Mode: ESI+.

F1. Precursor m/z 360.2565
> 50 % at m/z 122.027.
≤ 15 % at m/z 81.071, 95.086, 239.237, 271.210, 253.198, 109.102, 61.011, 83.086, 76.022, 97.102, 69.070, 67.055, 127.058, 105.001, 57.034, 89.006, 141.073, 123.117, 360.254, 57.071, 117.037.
Ion formula probably C19H38NO3S+. Retention 360 s.
Annotated peaks: 360.254 precursor | 271.210 C16H31OS+ loss of C3H7NO2 | 141.073 C8H13S+ | 127.058 C7H11S+ | 123.117 C9H15+ | 122.027 C3H8NO2S+ | 109.102 C8H13+ | 105.001 C3H5O2S+ | 97.102 C7H13+ | 95.086 C7H11+ | 89.006 C3H5OS+ | 83.086 C6H11+ | 81.071 C6H9+ | 76.022 C2H6NS+ | 69.070 C5H9+ | 67.055 C5H7+ | 61.011 C2H5S+ | 57.034 C3H5O+

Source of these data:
Source: Homo sapiens
Instrument: Q Exactive
Clinical group: Alzheimer's disease or chronic illness
Extract: methanol-water (4:1)
Material: blood plasma
Method: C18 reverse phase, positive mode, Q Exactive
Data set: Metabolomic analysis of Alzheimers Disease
